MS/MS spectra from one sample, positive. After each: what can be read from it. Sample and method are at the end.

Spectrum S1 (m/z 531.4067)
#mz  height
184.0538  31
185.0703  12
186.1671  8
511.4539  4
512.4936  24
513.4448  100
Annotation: Best ion formula, uncertain: C33H55O5+. A better scan would help confirm this. Some main peaks are unassigned, so the spectrum may be mixed. tR 7.9 min.

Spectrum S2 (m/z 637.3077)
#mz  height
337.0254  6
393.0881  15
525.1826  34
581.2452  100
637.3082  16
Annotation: Candidate ion formulas, none certain: C29H49O15+ (92% of fragment height). The first would be C29H48O15 as [M+H]+. Under C29H49O15+: main product ions: 581.2452 C25H41O15+, 525.1826 C21H33O15+, 393.0881 C11H21O15+, 337.0254 C7H13O15+. Losses from the precursor: C4H8 to 581.2452. tR 8.0 min.

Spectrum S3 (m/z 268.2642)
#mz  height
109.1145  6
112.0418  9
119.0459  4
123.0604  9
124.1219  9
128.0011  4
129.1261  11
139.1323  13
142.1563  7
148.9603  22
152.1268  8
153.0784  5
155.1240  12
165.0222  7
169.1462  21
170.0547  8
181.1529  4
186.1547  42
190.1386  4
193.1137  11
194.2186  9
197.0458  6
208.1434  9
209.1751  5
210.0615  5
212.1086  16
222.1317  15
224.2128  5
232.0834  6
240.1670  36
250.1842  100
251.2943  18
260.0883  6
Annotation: Best ion formula, uncertain: C17H34NO+. Some main peaks are unassigned, so the spectrum may be mixed. tR 7.6 min.

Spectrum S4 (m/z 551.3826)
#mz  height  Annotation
104.1074  51  C5H14NO+
146.9824  6
492.3097  100  C29H43NNaO4+ (C3H9N lost)
551.3835  12  C32H52N2NaO4+ (precursor)
Annotation: Best ion formula, uncertain: C32H52N2NaO4+. This ion alone may not settle the call. tR 7.8 min.

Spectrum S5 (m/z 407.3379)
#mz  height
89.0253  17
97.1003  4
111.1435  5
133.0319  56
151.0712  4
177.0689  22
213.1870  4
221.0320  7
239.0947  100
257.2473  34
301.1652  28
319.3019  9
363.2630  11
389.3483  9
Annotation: Ion formula C22H47O6+; adduct and structure open. A better scan would help confirm this. Some main peaks are unassigned, so the spectrum may be mixed. tR 7.7 min.

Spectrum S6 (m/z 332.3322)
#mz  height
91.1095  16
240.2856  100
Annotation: Best ion formula, uncertain: C23H42N+. Some main peaks are unassigned, so the spectrum may be mixed. tR 7.8 min.

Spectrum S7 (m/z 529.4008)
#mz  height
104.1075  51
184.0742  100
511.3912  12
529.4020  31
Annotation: Candidate ion formulas, none certain: C32H53N2O4+ (93% of fragment height); C25H58N2O7P+ (100% of fragment height). The first would be C32H52N2O4 as [M+H]+. Under C32H53N2O4+: main product ions: 511.3912 C32H51N2O3+, 104.1075 C5H14NO+. Losses from the precursor: H2O to 511.3912. tR 7.8 min.

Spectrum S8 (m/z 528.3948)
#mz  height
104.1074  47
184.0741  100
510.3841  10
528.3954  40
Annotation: Losses from the precursor: H2O to 510.3841. By mass alone: 104.1074 C5H14NO+. Often a marker: 104.1074 (choline); isomers are possible. tR 7.9 min.

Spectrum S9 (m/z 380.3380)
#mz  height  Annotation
100.1126  31
109.1019  21  C8H13+
113.9200  10
121.1019  9  C9H13+
123.1176  26  C9H15+
142.1231  10
142.8189  11
156.1898  9
173.1331  100  C13H17+
190.1156  11
239.1434  9
253.1968  41
255.2133  43
311.8927  8
332.3320  18
362.2362  11
362.3109  18
362.3488  11
Annotation: Best ion formula, uncertain: C20H46NO5+. A better scan would help confirm this. tR 7.8 min.

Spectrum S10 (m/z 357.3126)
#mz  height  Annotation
115.0872  100  C5H11N2O+
130.0870  37  C6H12NO2+
147.1136  41  C6H15N2O2+
268.2650  44  C17H34NO+ (C3H7NO2 lost)
296.2964  82  C19H38NO+ (CH3NO2 lost)
357.3126  15  C20H41N2O3+ (precursor)
Annotation: Ion C20H41N2O3+, likely [M+H]+ of C20H40N2O3; structure open. Class: Carboxylic acids and derivatives. tR 8.0 min.
Possible structures for C20H40N2O3 [M+H]+ (probability): N6-myristoyl lysine, CCCCCCCCCCCCCC(=O)NCCCCC(N)C(=O)O 0.24; 2,5-diaminopentanoic acid pentadecanoic acid, CCCCCCCCCCCCCCC(=O)NC(CCCN)C(=O)O 0.13; Lys-C14:0, CCCCCCCCCCCCCC(=O)NC(CCCCN)C(=O)O 0.13; not listed 0.50

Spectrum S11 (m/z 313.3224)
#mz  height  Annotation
268.2650  82  C17H34NO+ (C2H7N lost)
313.3231  100  C19H41N2O+ (precursor)
Annotation: Ion C19H41N2O+, likely [M+H]+ of C19H40N2O; structure open. A better scan would help confirm this. tR 7.7 min.
Possible structures for C19H40N2O [M+H]+ (probability): N-[3-(dimethylamino)propyl]tetradecanamide, CCCCCCCCCCCCCC(=O)NCCCN(C)C 0.35; N-[2-(dimethylamino)ethyl]pentadecanamide, CCCCCCCCCCCCCCC(=O)NCCN(C)C 0.14; N-[2-(dimethylamino)ethyl]-N-methyltetradecanamide, CCCCCCCCCCCCCC(=O)N(C)CCN(C)C 0.06; N-[3-(dimethylamino)propyl]-2-hexyloctanamide, CCCCCCC(CCCCCC)C(=O)NCCCN(C)C 0.05; not listed 0.40

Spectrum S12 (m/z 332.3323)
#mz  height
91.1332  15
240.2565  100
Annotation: Best ion formula, uncertain: C23H42N+. A better scan would help confirm this. Some main peaks are unassigned, so the spectrum may be mixed. tR 7.7 min.

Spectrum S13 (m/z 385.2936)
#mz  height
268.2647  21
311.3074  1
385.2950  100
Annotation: Ion formula C20H42NaO5+; adduct and structure open. This ion alone may not settle the call. tR 7.8 min.

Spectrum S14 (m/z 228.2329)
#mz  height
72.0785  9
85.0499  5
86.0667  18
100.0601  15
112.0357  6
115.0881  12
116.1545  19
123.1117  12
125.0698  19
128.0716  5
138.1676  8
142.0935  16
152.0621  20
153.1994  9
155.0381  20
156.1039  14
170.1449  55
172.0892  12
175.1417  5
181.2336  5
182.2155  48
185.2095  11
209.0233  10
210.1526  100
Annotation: Best ion formula, uncertain: C14H30NO+. Some main peaks are unassigned, so the spectrum may be mixed. tR 7.7 min.

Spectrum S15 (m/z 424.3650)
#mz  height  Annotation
97.1016  7  C7H13+
133.0865  100
151.0972  10  C6H15O4+
177.1128  25
195.1236  9  C8H19O5+
239.1500  40  C10H23O6+
257.2498  4
382.2254  4
407.3376  16  C22H47O6+ (NH3 lost)
Annotation: [M+NH4]+ of C22H46O6; probably Laureth-5, CCCCCCCCCCCCOCCOCCOCCOCCOCCO or a near isomer. Class: Organooxygen compounds. tR 7.6 min.
Possible structures for C22H46O6 [M+NH4]+ (probability): Laureth-5, CCCCCCCCCCCCOCCOCCOCCOCCOCCO 0.76; not listed 0.24

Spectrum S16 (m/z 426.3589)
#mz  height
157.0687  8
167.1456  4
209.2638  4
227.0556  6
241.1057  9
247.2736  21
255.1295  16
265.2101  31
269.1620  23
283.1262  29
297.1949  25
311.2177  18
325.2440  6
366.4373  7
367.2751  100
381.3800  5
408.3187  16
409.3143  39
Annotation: Best ion formula, uncertain: C25H48NO4+. tR 7.6 min.

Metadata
Species: Homo sapiens
Acquired on: LTQ Orbitrap Velos
Study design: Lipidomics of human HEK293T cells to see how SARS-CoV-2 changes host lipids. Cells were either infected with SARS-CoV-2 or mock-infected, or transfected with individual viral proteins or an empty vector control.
Time: 24 h
Treatment: SARS-CoV-2 infection (USA-WA1/2020)
Strain: HEK293T-ACE2
Material: cells
Data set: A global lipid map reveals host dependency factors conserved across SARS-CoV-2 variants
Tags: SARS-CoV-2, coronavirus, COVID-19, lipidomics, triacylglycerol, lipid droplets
